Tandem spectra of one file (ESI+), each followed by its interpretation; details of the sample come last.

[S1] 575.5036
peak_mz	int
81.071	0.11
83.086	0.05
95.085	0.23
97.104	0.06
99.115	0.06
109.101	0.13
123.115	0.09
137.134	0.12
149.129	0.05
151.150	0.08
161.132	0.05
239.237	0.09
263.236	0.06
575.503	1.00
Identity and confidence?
Likely formula C37H68O5 ([M+H-H2O]+, ion C37H67O4+). Likely class: Glycerolipids. Confidence 0.88. It comes off at 9.8 min.
Peaks:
- 81.071 C6H9+
- 83.086 C6H11+
- 95.085 C7H11+
- 109.101 C8H13+
- 161.132 C12H17+
- 239.237 C16H31O+
- 263.236 C18H31O+
- 575.503 precursor

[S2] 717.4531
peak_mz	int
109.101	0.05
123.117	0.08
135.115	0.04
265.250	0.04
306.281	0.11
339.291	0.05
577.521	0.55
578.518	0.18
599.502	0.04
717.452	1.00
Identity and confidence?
By mass alone: 123.117 C9H15+, 109.101 C8H13+. It comes off at 8.2 min.

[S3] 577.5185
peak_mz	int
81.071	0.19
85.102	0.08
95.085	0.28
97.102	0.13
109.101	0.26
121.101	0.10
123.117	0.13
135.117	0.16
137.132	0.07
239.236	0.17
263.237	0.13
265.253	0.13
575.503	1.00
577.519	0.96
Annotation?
Ion formula C37H69O4+; adduct and structure open. Likely class: Glycerolipids. Confidence 0.99. It comes off at 9.2 min.
Peaks:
- 81.071 C6H9+
- 85.102 C6H13+
- 95.085 C7H11+
- 97.102 C7H13+
- 109.101 C8H13+
- 121.101 C9H13+
- 123.117 C9H15+
- 135.117 C10H15+
- 137.132 C10H17+
- 263.237 C18H31O+
- 265.253 C18H33O+
- 577.519 precursor

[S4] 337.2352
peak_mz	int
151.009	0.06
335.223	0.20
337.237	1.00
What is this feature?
Best ion formula, uncertain: C18H34NaO4+. Another ion of the same compound would help confirm this. It comes off at 6.3 min.

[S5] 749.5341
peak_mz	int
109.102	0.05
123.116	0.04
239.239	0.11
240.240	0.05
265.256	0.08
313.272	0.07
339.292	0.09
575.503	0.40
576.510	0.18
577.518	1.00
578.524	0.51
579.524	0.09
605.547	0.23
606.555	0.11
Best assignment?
Likely formula C40H77O10P ([M+H]+, ion C40H78O10P+). Likely class: Glycerophospholipids. A better scan would help confirm this. Confidence 0.92. It comes off at 9.0 min.
Peaks:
- 109.102 C8H13+
- 123.116 C9H15+
- 575.503 C37H67O4+ loss of C3H11O6P
- 576.510 C37H68O4+•
- 577.518 C37H69O4+ loss of C3H9O6P

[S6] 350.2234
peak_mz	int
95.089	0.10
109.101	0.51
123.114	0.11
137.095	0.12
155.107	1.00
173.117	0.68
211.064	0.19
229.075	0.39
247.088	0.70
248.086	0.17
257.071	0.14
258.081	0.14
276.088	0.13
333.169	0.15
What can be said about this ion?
By mass alone: 109.101 C8H13+. It comes off at 5.5 min.

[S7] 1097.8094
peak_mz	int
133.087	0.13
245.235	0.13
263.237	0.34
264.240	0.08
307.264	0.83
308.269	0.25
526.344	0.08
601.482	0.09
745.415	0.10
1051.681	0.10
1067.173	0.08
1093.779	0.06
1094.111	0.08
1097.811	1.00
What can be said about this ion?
Unknown. It comes off at 12.7 min.

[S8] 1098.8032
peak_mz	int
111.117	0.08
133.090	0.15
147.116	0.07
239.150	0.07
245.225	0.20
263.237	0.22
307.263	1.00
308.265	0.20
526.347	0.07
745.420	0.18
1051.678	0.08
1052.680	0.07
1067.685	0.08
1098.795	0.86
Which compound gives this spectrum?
By mass alone: 111.117 C8H15+. It comes off at 12.4 min.

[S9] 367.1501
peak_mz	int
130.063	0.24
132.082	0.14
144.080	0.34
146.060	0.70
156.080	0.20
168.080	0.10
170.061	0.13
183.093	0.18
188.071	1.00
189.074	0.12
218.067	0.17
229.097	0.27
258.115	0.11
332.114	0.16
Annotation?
[M+H]+ of C17H22N2O7, probably 1-beta-D-Glucopyranosyl-L-tryptophan, NC(Cc1cn(C2OC(CO)C(O)C(O)C2O)c2ccccc12)C(=O)O. Likely class: Nucleoside and nucleotide analogues. Confidence 0.71. It comes off at 0.8 min.
Ranked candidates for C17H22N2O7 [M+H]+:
- 1-beta-D-Glucopyranosyl-L-tryptophan, NC(Cc1cn(C2OC(CO)C(O)C(O)C2O)c2ccccc12)C(=O)O (71%)
- Tryptophan 2-C-mannoside, NC(Cc1c(C2OC(CO)C(O)C(O)C2O)[nH]c2ccccc12)C(=O)O (9%)
- something else (20%)
Peaks:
- 132.082 C9H10N+
- 146.060 C9H8NO+
- 168.080 C12H10N+ loss of C5H13NO7
- 183.093 C12H11N2+ loss of C5H12O7
- 188.071 C11H10NO2+ loss of C6H13NO5
- 218.067 C8H12NO6+ loss of C9H11NO
- 229.097 C13H13N2O2+ loss of C4H10O5
- 332.114 C17H18NO6+ loss of H2O + NH3

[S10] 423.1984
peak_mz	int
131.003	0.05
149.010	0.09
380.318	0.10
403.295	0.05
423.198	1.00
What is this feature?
Best ion formula, uncertain: C20H32NaO8+. Another ion of the same compound would help confirm this. It comes off at 6.1 min.

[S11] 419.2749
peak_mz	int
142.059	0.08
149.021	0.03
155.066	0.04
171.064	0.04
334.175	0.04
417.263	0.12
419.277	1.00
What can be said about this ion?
Best ion formula, uncertain: C23H40NaO5+. A better scan would help confirm this. It comes off at 7.5 min.

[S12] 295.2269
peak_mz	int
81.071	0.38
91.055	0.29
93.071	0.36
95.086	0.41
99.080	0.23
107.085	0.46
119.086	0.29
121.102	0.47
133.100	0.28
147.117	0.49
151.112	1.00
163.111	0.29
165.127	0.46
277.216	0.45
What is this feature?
Tentatively the lipid FA 18:3;O (C18H30O3, [M+H]+). Confidence 0.69. It comes off at 5.2 min.
Peaks:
- 81.071 C6H9+
- 91.055 C7H7+
- 93.071 C7H9+
- 95.086 C7H11+
- 99.080 C6H11O+ loss of C12H20O2
- 107.085 C8H11+ loss of C10H20O3
- 119.086 C9H11+ loss of C9H20O3
- 121.102 C9H13+ loss of C9H18O3
- 147.117 C11H15+ loss of C7H16O3
- 151.112 C10H15O+ loss of C8H16O2
- 163.111 C11H15O+ loss of C7H16O2
- 165.127 C11H17O+ loss of C7H14O2
- 277.216 C18H29O2+ loss of H2O

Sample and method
Source given for the study: food metagenome
Mass spectrometer: maXis
Preparation in this study: Ethanol extraction of food samples; C18 reversed-phase UHPLC on a Bruker maXis Impact, positive-mode LC-MS/MS.
Material: pita bread
Extract: ethanol
Method: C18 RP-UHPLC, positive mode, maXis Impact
Food group: Bread_pita
Dataset: GFOP - Food - Plate15 grain
Tags: Global FoodOmics, GFOP, food, grain, metabolome, microbiome
